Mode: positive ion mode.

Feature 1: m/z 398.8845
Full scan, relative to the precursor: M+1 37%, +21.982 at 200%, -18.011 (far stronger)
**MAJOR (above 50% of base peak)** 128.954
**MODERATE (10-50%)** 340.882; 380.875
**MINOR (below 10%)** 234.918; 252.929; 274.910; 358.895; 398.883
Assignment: Reads as inorganic or metal-containing ion. tR 1472 s. CE 35.

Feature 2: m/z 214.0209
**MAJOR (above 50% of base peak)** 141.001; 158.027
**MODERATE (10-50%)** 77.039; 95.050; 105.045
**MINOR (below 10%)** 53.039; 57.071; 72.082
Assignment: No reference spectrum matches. Formula: undetermined. Fragments with one fitting formula: 105.045 C6H5N2+. The spectrum may be mixed. tR 1476 s. CE 35.

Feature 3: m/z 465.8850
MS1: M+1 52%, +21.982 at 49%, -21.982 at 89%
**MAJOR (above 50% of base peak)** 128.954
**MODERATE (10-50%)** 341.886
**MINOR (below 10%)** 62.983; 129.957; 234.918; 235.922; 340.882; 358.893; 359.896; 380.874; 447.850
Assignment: Reads as inorganic or metal-containing ion. tR 1478 s. CE 35.

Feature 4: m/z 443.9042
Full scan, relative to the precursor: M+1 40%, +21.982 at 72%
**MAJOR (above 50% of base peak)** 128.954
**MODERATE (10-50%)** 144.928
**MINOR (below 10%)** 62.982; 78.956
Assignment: Reads as inorganic or metal-containing ion. tR 1493 s. CE 35.

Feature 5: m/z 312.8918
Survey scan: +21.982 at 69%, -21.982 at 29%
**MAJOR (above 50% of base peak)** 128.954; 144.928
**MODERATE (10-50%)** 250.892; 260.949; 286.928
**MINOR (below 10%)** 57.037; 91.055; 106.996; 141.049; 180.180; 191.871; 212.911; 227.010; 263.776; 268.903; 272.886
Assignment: Reads as inorganic or metal-containing ion. tR 1498 s. CE 35.

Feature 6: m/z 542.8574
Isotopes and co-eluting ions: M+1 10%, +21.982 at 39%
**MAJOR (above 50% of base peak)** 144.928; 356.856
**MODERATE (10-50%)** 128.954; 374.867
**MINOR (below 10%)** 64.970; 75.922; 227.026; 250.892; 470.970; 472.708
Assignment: Reads as inorganic or metal-containing ion. tR 1499 s. CE 35.

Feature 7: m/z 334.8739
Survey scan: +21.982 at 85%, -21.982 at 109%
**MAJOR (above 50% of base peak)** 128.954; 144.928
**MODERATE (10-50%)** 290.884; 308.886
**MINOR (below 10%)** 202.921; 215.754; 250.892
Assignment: Reads as inorganic or metal-containing ion. tR 1500 s. CE 35.

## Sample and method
Acquired on: Q Exactive
This injection: dose: 90 nM; setting: Puget Sound seawater, 8 m depth, summer; latitude and longitude as deposited: 48.15 N, 123.01 W; method: HILIC positive mode DDA; treatment: 13C7,15N-labelled homarine; material: marine particulate matter on filter; time: 24 hours
Study: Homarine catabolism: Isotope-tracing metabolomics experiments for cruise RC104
